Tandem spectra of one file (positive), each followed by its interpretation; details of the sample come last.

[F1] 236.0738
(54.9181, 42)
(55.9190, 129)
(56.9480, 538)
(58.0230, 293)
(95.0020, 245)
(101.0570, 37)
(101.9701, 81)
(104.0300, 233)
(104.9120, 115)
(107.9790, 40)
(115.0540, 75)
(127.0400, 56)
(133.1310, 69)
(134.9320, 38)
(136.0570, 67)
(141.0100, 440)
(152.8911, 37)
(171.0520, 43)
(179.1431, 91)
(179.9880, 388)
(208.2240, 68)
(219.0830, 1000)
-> Precursor loses C5H8O4 to 104.0300. No confident formula. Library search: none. Retention time: 57.3 min.

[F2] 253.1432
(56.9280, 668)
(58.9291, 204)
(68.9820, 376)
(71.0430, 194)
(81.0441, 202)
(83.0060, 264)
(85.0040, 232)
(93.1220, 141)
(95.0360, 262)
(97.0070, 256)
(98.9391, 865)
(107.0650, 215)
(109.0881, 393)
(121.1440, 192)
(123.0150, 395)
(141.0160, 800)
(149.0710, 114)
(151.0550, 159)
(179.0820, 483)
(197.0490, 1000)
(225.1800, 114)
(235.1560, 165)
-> No confident formula. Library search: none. Retention time: 57.3 min.

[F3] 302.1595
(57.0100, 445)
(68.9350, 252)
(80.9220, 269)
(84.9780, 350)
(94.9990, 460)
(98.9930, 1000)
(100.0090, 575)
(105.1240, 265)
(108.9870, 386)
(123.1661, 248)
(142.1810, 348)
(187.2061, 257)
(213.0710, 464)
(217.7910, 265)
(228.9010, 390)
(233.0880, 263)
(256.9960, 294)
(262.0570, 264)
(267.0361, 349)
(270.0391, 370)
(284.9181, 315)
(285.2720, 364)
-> Ion formula C14H24NO6+; adduct and structure open. This scan alone may not settle the call. Much of the strong signal is not assigned to this ion. Retention time: 57.3 min.

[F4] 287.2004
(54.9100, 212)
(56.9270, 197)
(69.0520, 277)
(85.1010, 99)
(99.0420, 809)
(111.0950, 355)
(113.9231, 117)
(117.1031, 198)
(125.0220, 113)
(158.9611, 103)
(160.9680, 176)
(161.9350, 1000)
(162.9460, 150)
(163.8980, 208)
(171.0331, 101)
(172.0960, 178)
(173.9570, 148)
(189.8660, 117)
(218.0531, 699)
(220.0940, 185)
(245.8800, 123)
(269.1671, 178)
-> No confident formula. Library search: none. Retention time: 57.2 min.

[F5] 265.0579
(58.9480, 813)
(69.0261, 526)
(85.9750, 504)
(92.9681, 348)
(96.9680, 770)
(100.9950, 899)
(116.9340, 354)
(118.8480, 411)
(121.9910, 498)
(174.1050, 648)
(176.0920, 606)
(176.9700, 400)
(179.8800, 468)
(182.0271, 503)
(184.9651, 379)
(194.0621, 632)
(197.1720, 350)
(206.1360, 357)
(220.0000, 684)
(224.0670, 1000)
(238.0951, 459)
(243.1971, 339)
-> Precursor loses C2H7N to 220.0000. No confident formula. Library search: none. Retention time: 57.3 min.

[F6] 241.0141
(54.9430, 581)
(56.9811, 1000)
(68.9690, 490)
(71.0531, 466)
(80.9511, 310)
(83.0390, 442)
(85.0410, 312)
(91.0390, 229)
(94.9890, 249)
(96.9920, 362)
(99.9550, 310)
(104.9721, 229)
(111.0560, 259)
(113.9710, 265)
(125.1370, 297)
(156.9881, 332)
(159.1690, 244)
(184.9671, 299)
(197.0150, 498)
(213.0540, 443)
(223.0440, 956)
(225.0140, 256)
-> No confident formula. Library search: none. Retention time: 57.3 min.

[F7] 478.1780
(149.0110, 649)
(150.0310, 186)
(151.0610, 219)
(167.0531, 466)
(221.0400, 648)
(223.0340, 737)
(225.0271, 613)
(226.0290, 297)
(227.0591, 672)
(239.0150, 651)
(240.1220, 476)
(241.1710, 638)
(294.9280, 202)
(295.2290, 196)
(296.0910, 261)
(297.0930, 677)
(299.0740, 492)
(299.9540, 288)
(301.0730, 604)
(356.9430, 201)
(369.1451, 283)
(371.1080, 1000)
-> No confident formula. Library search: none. Retention time: 57.3 min.

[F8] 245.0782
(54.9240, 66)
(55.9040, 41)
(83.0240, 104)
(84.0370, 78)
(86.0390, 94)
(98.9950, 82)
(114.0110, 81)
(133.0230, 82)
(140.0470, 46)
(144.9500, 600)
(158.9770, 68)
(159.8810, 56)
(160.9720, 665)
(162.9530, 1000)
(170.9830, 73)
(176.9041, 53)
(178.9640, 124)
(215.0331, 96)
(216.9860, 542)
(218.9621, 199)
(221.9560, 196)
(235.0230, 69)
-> Ion formula probably C12H14NaO4+. Much of the strong signal is not assigned to this ion. Retention time: 57.4 min.

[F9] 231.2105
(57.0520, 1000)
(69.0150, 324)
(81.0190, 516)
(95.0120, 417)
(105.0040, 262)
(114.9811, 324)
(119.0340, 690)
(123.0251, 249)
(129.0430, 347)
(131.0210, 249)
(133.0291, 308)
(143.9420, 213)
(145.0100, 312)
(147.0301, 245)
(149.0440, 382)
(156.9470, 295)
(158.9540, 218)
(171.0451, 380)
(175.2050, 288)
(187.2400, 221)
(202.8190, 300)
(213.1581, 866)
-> No confident formula. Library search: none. Retention time: 57.3 min.

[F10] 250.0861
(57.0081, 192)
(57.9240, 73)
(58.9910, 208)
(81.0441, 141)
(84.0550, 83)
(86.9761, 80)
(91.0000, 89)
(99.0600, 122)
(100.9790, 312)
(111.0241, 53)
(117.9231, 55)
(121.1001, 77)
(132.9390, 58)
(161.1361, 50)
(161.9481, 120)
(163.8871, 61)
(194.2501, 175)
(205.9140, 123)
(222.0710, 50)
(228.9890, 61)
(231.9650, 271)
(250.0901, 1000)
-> No confident formula. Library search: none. Retention time: 57.4 min.

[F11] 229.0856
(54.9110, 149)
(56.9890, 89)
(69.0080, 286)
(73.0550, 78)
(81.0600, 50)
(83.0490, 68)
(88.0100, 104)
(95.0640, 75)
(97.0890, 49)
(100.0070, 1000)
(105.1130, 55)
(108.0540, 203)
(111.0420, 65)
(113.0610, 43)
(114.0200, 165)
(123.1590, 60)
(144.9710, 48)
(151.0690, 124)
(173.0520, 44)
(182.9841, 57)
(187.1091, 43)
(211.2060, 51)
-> No confident formula. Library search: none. Retention time: 57.3 min.

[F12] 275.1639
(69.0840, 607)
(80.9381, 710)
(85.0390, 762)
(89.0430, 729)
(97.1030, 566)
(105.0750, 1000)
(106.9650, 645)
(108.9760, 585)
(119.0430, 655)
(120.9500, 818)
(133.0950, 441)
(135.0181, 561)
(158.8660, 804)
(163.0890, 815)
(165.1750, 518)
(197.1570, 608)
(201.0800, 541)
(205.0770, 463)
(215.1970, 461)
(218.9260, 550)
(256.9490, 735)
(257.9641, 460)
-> No confident formula. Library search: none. Retention time: 57.3 min.

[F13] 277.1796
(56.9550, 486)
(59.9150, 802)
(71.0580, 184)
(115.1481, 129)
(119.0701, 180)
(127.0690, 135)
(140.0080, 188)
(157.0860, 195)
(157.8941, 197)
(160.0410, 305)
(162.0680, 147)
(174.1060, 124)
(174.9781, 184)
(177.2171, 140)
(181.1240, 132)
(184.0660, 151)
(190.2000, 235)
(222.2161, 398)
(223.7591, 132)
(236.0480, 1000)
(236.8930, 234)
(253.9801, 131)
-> Ion formula probably C17H25O3+. Much of the strong signal is not assigned to this ion. Retention time: 57.3 min.

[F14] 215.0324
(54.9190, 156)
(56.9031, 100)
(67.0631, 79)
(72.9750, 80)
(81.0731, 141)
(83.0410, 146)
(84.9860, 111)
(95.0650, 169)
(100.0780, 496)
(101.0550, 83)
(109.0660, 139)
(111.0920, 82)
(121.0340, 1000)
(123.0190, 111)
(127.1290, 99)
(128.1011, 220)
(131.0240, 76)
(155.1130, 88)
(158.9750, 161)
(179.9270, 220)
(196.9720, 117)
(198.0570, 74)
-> No confident formula. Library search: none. Retention time: 57.3 min.

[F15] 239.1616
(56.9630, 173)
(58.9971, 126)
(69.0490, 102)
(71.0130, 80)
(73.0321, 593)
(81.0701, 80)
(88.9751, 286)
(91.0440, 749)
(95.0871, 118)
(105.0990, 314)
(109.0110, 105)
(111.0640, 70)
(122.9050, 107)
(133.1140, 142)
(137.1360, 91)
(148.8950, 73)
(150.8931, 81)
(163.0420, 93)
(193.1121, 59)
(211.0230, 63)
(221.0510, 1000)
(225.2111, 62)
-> No confident formula. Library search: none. Retention time: 57.3 min.

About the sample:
Source: Homo sapiens
Acquired on: Orbitrap Eclipse
Preparation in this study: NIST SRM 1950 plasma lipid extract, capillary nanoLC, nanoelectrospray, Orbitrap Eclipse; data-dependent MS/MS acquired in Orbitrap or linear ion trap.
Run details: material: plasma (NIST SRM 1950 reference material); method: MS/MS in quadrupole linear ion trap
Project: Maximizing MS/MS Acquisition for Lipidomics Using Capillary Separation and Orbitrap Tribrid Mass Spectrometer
